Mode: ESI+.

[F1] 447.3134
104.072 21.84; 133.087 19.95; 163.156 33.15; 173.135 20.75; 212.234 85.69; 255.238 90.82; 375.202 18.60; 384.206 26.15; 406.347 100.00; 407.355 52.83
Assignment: By mass alone: 163.156 C6H19N4O+, 104.072 C4H10NO2+. It comes off at 345 s.

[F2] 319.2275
147.113 4.42; 229.199 5.23; 255.211 10.80 (C19H27+ loss of CH2O2 + H2O); 271.206 4.23 (C19H27O+ loss of CH4O2); 273.220 34.79 (C19H29O+ loss of CH2O2); 274.225 8.02; 301.215 8.18 (C20H29O2+ loss of H2O); 303.233 4.39; 317.205 6.93; 319.225 100.00 (C20H31O3+ (precursor))
Assignment: C20H31O3+; most likely C20H30O3 as [M+H]+. No structure assigned. It comes off at 346 s.
Possible structures for C20H30O3 [M+H]+ (probability): Steviol, C=C1CC23CCC4C(C)(C(=O)O)CCCC4(C)C2CCC1(O)C3: 0.09; 12-Hydroxyabietic acid, CC(C)C1=CC2=CCC3C(C)(C(=O)O)CCCC3(C)C2CC1O: 0.04; C=CC1(C)C=C2CCC3C(C)(C(=O)O)CCCC3(C)C2CC1O: 0.04; other: 0.83

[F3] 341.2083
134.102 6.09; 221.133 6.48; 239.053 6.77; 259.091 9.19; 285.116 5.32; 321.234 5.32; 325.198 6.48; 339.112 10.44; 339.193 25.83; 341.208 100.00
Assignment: Ion formula C20H30NaO3+; adduct and structure open. This ion alone may not settle the call. It comes off at 346 s.

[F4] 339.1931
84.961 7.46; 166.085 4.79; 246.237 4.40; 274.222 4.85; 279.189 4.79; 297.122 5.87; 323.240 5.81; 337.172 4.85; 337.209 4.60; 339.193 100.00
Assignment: Ion formula C20H28NaO3+; adduct and structure open. This ion alone may not settle the call. It comes off at 347 s.

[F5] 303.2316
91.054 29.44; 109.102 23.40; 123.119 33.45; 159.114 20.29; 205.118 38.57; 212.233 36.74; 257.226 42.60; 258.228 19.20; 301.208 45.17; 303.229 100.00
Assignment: Best ion formula, uncertain: C20H31O2+. Some main peaks are unassigned, so the spectrum may be mixed. It comes off at 347 s.

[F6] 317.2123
149.097 25.85 (C10H13O+); 165.127 12.52 (C11H17O+); 253.194 48.78 (C19H25+ loss of CH2O2 + H2O); 255.214 29.32; 271.206 50.34 (C19H27O+ loss of CH2O2); 272.212 16.35; 273.220 40.82 (C19H29O+ loss of CO2); 299.200 36.25 (C20H27O2+ loss of H2O); 301.230 13.11; 317.215 100.00
Assignment: C20H29O3+; most likely C20H28O3 as [M+H]+. No structure assigned. It comes off at 348 s.

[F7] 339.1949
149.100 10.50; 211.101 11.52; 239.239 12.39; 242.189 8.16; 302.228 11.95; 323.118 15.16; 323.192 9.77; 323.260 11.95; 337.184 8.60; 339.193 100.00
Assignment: Ion formula C20H28NaO3+; adduct and structure open. This ion alone may not settle the call. It comes off at 349 s.

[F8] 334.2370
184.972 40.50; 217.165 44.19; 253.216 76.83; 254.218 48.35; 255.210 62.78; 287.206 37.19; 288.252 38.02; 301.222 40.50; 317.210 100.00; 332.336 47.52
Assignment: Best ion formula, uncertain: C20H32NO3+. It comes off at 349 s.

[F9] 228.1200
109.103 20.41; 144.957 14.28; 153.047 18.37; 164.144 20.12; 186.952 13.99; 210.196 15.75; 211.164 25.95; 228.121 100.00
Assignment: Ion formula C9H19NNaO4+; adduct and structure open. This ion alone may not settle the call. Some main peaks are unassigned, so the spectrum may be mixed. It comes off at 349 s.

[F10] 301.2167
107.071 11.75; 159.107 11.32; 173.134 20.30 (C13H17+); 173.154 11.86 (C10H21O2+); 201.158 11.22; 240.231 11.32; 255.212 38.57 (C19H27+ loss of CH2O2); 257.225 15.06 (C19H29+ loss of CO2); 258.252 12.07; 301.216 100.00 (C20H29O2+ (precursor))
Assignment: Best ion formula, uncertain: C20H29O2+. It comes off at 352 s.

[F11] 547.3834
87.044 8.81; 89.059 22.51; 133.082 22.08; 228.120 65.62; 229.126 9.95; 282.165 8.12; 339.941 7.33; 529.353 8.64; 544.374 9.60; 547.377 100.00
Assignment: By mass alone: 89.059 C4H9O2+, 87.044 C4H7O2+. Often a marker: 89.059 (polyethylene glycol unit); isomers are possible. It comes off at 352 s.

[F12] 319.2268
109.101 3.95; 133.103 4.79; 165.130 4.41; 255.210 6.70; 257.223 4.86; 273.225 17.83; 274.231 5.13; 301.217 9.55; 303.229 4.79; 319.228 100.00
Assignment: Ion formula C20H31O3+; adduct and structure open. It comes off at 353 s.

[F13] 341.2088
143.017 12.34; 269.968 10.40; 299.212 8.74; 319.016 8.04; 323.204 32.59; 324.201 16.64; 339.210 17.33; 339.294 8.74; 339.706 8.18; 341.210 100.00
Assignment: Ion formula C20H30NaO3+; adduct and structure open. This ion alone may not settle the call. It comes off at 354 s.

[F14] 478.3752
212.237 4.66 (C14H30N+); 240.232 100.00 (C15H30NO+); 241.235 13.04; 242.236 2.54; 284.255 1.25; 434.345 12.93 (C23H48NO6+ loss of C2H4O); 435.351 1.84; 450.381 3.65; 451.381 2.65; 478.373 64.31 (C25H52NO7+ (precursor))
Assignment: Best ion formula, uncertain: C25H52NO7+. It comes off at 362 s.
Possible structures for C25H51NO7 [M+H]+ (probability): CCCCCCCCCCCCN(C=O)CCOCCOCCOCCOCCOCCO (in silico): 0.20; other: 0.80

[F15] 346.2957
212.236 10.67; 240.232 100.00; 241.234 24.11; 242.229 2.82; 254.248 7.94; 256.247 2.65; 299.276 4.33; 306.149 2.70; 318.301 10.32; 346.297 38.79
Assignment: Formula candidates: C19H40NO4+ (41% of fragment height). Neutral losses: CO to 318.301. It comes off at 362 s.

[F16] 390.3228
203.141 4.56 (C14H19O+); 209.127 5.21; 212.236 9.50 (C14H30N+); 240.188 4.67; 240.230 100.00 (C15H30NO+); 241.232 21.12; 247.176 4.61; 310.102 5.27; 362.327 7.44 (C20H44NO4+ loss of CO); 390.319 43.43 (C21H44NO5+ (precursor))
Assignment: C21H44NO5+; most likely C21H43NO5 as [M+H]+. No structure assigned. It comes off at 363 s.
Possible structures for C21H43NO5 [M+H]+ (probability): CCCCCCCCCCCCN(C=O)CCOCCOCCOCCO (in silico): 0.23; other: 0.77

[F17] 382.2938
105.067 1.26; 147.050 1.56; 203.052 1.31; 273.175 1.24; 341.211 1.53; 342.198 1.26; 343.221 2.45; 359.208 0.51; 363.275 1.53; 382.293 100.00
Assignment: Best ion formula, uncertain: C20H41NNaO4+. This ion alone may not settle the call. It comes off at 365 s.

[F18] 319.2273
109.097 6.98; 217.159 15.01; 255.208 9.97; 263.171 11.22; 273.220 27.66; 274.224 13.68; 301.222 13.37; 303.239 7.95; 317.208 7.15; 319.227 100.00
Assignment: Ion formula C20H31O3+; adduct and structure open. It comes off at 366 s.

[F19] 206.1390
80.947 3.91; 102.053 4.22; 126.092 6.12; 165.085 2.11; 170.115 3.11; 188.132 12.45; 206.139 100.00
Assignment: Ion formula C9H20NO4+; adduct and structure open. This scan alone may not settle the call. It comes off at 366 s.

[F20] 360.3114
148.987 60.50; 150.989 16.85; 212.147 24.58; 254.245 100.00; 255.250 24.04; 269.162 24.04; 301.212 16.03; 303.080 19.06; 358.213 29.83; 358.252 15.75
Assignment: Best ion formula, uncertain: C20H42NO4+. This scan alone may not settle the call. Some main peaks are unassigned, so the spectrum may be mixed. It comes off at 366 s.

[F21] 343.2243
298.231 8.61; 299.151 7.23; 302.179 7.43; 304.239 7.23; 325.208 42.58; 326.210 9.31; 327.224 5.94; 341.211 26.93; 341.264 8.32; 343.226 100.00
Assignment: Best ion formula, uncertain: C20H32NaO3+. This scan alone may not settle the call. It comes off at 367 s.

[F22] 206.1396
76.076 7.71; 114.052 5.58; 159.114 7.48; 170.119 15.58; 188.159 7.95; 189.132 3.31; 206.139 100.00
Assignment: Tentatively Dexpanthenol, CC(C)(CO)C(O)C(=O)NCCCO (C9H19NO4, [M+H]+). It comes off at 368 s.

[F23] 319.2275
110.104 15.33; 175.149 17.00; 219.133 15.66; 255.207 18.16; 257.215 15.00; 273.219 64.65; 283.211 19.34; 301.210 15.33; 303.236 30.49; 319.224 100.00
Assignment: C20H31O3+; most likely C20H30O3 as [M+H]+. No structure assigned. It comes off at 368 s.

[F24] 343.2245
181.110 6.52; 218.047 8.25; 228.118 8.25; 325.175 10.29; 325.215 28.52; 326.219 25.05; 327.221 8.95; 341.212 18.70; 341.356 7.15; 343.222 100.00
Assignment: Best ion formula, uncertain: C22H31O3+. This scan alone may not settle the call. It comes off at 371 s.

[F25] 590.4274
133.084 5.02; 165.091 5.40 (C10H13O2+); 177.113 3.72; 209.118 5.04 (C12H17O3+); 247.205 6.73 (C17H27O+); 291.230 9.19 (C19H31O2+); 447.257 4.78 (C22H39O9+); 573.402 30.79 (C31H57O9+ loss of NH3); 574.406 12.12; 590.428 100.00
Assignment: C31H60NO9+; most likely C31H56O9 as [M+NH4]+. No structure assigned. It comes off at 394 s.
Possible structures for C31H56O9 [M+NH4]+ (probability): CCCCCCCCCc1ccc(OCCOCCOCCOCCOCCOCCOCCOCCO)cc1: 0.38; other: 0.62

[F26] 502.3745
133.083 10.72; 147.073 8.20; 165.092 13.28 (C10H13O2+); 177.112 12.46; 247.206 10.02 (C17H27O+); 359.210 18.63 (C18H31O7+); 485.344 100.00 (C27H49O7+ loss of NH3); 486.347 21.69; 500.369 7.16; 502.370 64.21 (C27H52NO7+ (precursor))
Assignment: C27H52NO7+; most likely C27H48O7 as [M+NH4]+. No structure assigned. This scan alone may not settle the call. It comes off at 394 s.
Possible structures for C27H48O7 [M+NH4]+ (probability): CCCCCCC(C)(C)c1ccc(OCCOCCOCCOCCOCCOCCO)cc1: 0.36; other: 0.64

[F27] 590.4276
133.086 9.73; 149.097 7.92 (C10H13O+); 165.091 6.39 (C10H13O2+); 177.110 9.38; 209.116 4.39 (C12H17O3+); 255.159 5.35 (C14H23O4+); 291.231 9.40 (C19H31O2+); 573.399 31.67 (C31H57O9+ loss of NH3); 574.402 10.34; 590.425 100.00 (C31H60NO9+ (precursor))
Assignment: Best ion formula, uncertain: C31H60NO9+. It comes off at 394 s.
Possible structures for C31H56O9 [M+NH4]+ (probability): CCCCCCCCCc1ccc(OCCOCCOCCOCCOCCOCCOCCOCCO)cc1: 0.45; other: 0.55

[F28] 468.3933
89.062 4.95; 133.085 26.93; 151.094 6.09; 283.173 100.00 (C12H27O7+); 284.179 10.82; 451.378 10.17; 452.367 5.91; 459.297 5.14; 466.305 5.29; 468.390 13.98 (C24H54NO7+ (precursor))
Assignment: C24H54NO7+; most likely C24H50O7 as [M+NH4]+. No structure assigned. Class: Organooxygen compounds. This scan alone may not settle the call. It comes off at 396 s.
Possible structures for C24H50O7 [M+NH4]+ (probability): Hexaethylene glycol monododecyl ether, CCCCCCCCCCCCOCCOCCOCCOCCOCCOCCO: 0.41; CCCCCCCCCCC(C)OCCOCCOCCOCCOCCOCCO (in silico): 0.04; CCCCCCCC(CCCC)OCCOCCOCCOCCOCCOCCO: 0.03; other: 0.52

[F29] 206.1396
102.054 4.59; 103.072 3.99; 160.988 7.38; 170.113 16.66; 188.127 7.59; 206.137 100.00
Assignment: C9H20NO4+; most likely C9H19NO4 as [M+H]+. No structure assigned. It comes off at 402 s.

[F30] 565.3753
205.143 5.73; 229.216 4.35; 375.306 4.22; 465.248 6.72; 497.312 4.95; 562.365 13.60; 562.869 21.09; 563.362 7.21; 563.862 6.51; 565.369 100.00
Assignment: Neutral losses: C5H8 to 497.312. It comes off at 406 s.

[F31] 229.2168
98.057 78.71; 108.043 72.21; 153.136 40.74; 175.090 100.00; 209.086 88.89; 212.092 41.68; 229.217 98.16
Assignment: Best ion formula, uncertain: C14H29O2+. This scan alone may not settle the call. It comes off at 423 s.

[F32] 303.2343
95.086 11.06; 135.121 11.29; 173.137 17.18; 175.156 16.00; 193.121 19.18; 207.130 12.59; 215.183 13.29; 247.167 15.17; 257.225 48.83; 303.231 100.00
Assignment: Ion formula C20H31O2+; adduct and structure open. This scan alone may not settle the call. It comes off at 432 s.

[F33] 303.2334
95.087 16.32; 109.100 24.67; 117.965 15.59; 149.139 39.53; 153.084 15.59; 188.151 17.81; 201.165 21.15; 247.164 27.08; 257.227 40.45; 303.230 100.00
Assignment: Best ion formula, uncertain: C20H31O2+. It comes off at 433 s.

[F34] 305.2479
95.084 7.31 (C7H11+); 107.084 4.83 (C8H11+); 109.102 4.75 (C8H13+); 135.114 8.80; 149.131 13.71 (C11H17+); 163.153 6.73; 259.240 98.68 (C19H31+ loss of CH2O2); 260.243 18.87; 287.234 28.00 (C20H31O+ loss of H2O); 305.247 100.00 (C20H33O2+ (precursor))
Assignment: C20H33O2+; most likely C20H32O2 as [M+H]+. No structure assigned. It comes off at 438 s.

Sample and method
Organism: Homo sapiens
Acquired on: maXis
Study design: Skin swab extracts from human subjects, including lesions, were analysed by LC-MS/MS for untargeted metabolomics. Swabs were arranged on two plates, with blanks, pooled QCs, saline and lotion controls.
Preparation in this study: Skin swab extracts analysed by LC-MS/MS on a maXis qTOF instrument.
Material: skin swab extract
Project: skin swabs
MassIVE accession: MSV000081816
